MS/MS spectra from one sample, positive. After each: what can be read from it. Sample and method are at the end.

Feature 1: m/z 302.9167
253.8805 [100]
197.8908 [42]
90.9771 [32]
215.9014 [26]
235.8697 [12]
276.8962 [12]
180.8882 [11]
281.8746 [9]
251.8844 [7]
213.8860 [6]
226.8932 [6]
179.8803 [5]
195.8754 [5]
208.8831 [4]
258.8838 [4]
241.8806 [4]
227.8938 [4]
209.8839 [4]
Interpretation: Likely inorganic or metal-containing ion. RT 16 s.

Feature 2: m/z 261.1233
261.1233 [100] "C14H17N2O3+ precursor"
120.0810 [87] "C8H10N+"
86.0606 [30] "C4H8NO+"
136.0758 [12] "C8H10NO+"
233.1282 [9] "C13H17N2O2+ (CO lost)"
197.0924 [9] "C9H13N2O3+ (C5H4 lost)"
114.0552 [8] "C5H8NO2+"
237.9089 [8]
215.1185 [8] "C13H15N2O+ (CH2O2 lost)"
170.0683 [7]
187.1233 [5] "C12H15N2+ (C2H2O3 lost)"
107.0493 [5] "C7H7O+"
194.9410 [4]
170.0963 [4] "C12H12N+ (C2H5NO3 lost)"
155.0817 [3]
197.1283 [2]
188.1070 [2]
84.9600 [2]
Interpretation: Tentatively cyclo(Phe-4-Hyp), O=C1C(Cc2ccccc2)N=C(O)C2CC(O)CN12 or a related isomer (C14H16N2O3, [M+H]+). Likely class: Carboxylic acids and derivatives. RT 41 s.
Structure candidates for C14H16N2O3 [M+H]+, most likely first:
- cyclo(Phe-4-Hyp), O=C1C(Cc2ccccc2)N=C(O)C2CC(O)CN12 0.35
- cyclo(-L-Phe-D-6-Hyp), O=C1C(Cc2ccccc2)N=C(O)C2(O)CCCN12 0.10
- not listed 0.55

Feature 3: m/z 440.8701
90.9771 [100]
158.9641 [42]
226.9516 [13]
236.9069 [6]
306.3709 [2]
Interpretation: Likely inorganic or metal-containing ion. RT 44 s.

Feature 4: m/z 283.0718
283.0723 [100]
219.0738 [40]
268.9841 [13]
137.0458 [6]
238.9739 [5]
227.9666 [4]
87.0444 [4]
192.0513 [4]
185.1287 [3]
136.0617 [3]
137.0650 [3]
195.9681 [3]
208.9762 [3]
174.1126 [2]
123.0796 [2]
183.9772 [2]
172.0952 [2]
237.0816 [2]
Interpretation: Small ions: 137.0458 C5H5N4O+, 87.0444 C4H7O2+. RT 47 s.

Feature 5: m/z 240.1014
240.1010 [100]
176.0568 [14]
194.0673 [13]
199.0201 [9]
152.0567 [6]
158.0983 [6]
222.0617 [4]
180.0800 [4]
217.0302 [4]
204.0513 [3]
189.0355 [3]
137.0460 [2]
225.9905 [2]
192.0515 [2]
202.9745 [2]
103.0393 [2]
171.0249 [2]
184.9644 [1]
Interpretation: Mass differences fit C2H4O2 to 180.0800. Small ions: 103.0393 C4H7O3+. RT 50 s.

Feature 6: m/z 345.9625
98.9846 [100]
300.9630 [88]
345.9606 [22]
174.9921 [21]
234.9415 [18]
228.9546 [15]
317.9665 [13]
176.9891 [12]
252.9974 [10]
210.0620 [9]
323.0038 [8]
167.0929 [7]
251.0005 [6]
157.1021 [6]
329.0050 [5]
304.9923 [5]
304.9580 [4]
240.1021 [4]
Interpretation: Unknown. RT 51 s.

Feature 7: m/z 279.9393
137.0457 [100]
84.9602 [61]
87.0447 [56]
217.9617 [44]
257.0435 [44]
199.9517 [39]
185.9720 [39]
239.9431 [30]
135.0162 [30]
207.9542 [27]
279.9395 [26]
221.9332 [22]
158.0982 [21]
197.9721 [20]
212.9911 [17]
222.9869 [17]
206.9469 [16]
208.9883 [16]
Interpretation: Unassigned. RT 54 s.

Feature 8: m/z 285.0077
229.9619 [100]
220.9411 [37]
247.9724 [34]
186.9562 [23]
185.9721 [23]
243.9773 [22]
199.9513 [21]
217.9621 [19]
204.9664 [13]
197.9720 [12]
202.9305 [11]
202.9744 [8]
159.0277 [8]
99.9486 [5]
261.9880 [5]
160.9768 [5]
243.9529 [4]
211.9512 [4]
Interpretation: Likely inorganic or metal-containing ion. RT 56 s.

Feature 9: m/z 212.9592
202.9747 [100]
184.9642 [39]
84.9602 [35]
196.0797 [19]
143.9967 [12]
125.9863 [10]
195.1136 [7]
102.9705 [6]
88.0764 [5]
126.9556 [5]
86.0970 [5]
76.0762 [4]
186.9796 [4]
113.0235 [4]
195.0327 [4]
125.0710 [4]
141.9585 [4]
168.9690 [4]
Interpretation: Likely inorganic or metal-containing ion. RT 57 s.

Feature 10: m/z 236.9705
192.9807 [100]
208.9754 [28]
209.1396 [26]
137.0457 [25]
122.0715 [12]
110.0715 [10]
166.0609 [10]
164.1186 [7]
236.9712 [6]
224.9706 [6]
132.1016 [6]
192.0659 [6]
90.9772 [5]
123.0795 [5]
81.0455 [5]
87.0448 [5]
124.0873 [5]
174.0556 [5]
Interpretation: Mass differences fit CO to 208.9754, CO2 to 192.9807. RT 59 s.

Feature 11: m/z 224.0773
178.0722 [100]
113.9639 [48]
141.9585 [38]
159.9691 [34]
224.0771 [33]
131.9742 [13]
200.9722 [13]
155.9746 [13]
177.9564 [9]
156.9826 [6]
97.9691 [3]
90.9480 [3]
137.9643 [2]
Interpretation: C8H10N5O3+; most likely C8H9N5O3 as [M+H]+. No structure assigned. Much of the strong signal is not assigned to this ion. RT 65 s.

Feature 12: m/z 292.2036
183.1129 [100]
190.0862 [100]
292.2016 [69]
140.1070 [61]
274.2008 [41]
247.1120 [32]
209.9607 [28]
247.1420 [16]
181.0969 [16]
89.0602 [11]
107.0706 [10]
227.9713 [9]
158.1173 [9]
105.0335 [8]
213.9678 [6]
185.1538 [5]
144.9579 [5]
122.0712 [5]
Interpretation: Small ions: 140.1070 C8H14NO+, 89.0602 C4H9O2+. RT 77 s.

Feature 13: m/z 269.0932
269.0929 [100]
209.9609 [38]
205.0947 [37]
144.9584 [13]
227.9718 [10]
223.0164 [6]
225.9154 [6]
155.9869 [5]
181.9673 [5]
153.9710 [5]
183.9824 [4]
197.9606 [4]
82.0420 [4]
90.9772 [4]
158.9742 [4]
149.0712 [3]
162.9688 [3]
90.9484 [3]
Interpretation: Not annotated. RT 82 s.

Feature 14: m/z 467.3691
218.1749 [100] "C11H24NO3+"
276.2165 [86] "C14H30NO4+"
467.3686 [34] "C23H51N2O7+ precursor"
142.1227 [13] "C8H16NO+"
200.1641 [9] "C11H22NO2+"
306.2799 [6] "C20H36NO+"
84.0813 [5] "C5H10N+"
90.9769 [4]
306.3100 [3]
160.1327 [3]
306.2480 [3]
98.0968 [3]
102.0918 [3]
124.1120 [2]
Interpretation: Ion formula probably C23H51N2O7+. RT 98 s.

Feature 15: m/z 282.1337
282.1334 [100] "C14H20NO5+ precursor"
149.0233 [92] "C8H5O3+"
193.0496 [19] "C10H9O4+ (C4H11NO lost)"
237.0757 [12] "C12H13O5+ (C2H7N lost)"
90.9771 [10]
Interpretation: Ion formula probably C14H20NO5+. RT 110 s.

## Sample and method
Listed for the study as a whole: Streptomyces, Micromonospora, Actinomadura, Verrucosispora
MS platform: Q Exactive
Sample metadata: method: Q Exactive, C18, positive mode; time: 7 days; material: bacterial culture crude extract; medium: medium A1; strain: PTE-011; extract: ethyl acetate
Study: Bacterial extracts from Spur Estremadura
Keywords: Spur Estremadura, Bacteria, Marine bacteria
